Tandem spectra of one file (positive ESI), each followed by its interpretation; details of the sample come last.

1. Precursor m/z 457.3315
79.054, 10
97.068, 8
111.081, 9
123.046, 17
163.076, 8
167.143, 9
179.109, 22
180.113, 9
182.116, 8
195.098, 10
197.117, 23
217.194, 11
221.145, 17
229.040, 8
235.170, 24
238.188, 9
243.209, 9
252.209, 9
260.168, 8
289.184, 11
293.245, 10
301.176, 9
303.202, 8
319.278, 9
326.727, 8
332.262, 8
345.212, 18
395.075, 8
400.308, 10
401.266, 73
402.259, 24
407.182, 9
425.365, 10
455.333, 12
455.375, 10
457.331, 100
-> Tentative composition C29H45O4+. A better scan would help confirm this. tR 11.0 min.

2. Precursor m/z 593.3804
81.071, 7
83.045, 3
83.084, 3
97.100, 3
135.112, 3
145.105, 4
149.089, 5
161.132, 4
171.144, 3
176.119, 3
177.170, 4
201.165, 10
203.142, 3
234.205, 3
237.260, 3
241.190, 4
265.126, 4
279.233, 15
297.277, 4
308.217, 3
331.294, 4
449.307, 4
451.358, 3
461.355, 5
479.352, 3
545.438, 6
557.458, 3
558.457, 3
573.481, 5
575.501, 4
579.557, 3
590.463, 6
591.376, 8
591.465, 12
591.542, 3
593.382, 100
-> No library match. No confident formula. Low-mass fragments fit 161.132 C12H17+, 135.112 C5H15N2O2+, 97.100 C7H13+, 81.071 C6H9+. tR 11.5 min.

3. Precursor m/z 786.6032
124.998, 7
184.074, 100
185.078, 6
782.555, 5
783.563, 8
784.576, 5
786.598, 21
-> Ion formula C44H85NO8P+; adduct and structure open. Class: Glycerophospholipids. A better scan would help confirm this. tR 11.6 min.
Peak formulas, by exact mass: 184.074 = C5H15NO4P+ | 786.598 = precursor

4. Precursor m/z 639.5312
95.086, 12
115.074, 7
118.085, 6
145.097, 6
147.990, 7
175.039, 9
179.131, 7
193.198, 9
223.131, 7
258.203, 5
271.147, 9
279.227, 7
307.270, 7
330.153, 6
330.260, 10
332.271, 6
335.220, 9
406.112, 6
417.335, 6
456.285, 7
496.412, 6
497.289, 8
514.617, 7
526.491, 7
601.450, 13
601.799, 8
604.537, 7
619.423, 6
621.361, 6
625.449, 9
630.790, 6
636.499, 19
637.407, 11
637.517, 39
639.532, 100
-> Tentative composition C40H72NaO4+. This ion alone may not settle the call. tR 12.0 min.

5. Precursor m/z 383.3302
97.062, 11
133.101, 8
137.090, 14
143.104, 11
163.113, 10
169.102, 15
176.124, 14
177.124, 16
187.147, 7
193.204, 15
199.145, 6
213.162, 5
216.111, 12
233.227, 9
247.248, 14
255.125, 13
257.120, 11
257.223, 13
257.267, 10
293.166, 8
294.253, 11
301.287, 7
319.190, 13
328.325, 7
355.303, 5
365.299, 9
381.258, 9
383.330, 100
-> Tentative composition C27H43O+. A better scan would help confirm this. tR 12.7 min.

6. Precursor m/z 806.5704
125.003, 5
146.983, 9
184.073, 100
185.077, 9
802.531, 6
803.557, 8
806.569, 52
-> C46H81NO8P+; most likely C46H80NO8P as [M+H]+. No structure assigned. Class: Glycerophospholipids. A better scan would help confirm this. tR 13.0 min.
Peak formulas, by exact mass: 184.073 = C5H15NO4P+ | 806.569 = precursor

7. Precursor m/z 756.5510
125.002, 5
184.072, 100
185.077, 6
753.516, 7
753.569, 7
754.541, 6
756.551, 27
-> C42H79NO8P+; most likely C42H78NO8P as [M+H]+. No structure assigned. Class: Glycerophospholipids. tR 13.1 min.
Peak formulas, by exact mass: 184.072 = C5H15NO4P+ | 756.551 = precursor

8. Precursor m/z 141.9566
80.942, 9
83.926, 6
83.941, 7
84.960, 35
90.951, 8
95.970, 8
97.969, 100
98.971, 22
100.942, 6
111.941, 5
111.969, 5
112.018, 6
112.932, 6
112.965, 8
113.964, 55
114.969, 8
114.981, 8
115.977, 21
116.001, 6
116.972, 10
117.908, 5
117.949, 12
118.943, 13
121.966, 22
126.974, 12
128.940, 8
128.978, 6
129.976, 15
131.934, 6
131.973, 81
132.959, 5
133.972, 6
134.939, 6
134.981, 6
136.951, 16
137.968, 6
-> Likely inorganic or metal-containing ion. A better scan would help confirm this. tR 15.0 min.

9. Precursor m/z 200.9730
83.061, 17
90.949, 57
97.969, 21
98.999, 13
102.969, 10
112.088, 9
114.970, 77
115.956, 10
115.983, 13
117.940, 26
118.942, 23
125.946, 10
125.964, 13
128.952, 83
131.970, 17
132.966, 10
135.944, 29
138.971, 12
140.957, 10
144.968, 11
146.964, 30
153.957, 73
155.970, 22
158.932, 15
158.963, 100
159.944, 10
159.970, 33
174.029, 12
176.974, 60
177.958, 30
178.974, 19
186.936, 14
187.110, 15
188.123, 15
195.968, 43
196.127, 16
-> Likely inorganic or metal-containing ion. A better scan would help confirm this. tR 15.0 min.

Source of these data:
Organism or sample type: Mus musculus
Mass spectrometer: maXis
Study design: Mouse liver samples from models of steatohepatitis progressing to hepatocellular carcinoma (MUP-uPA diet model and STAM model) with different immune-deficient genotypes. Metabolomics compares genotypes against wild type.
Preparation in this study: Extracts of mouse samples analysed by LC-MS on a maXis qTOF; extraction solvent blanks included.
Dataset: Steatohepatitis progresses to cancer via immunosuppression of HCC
Tags: HCC, NAFLD, NASH
MassIVE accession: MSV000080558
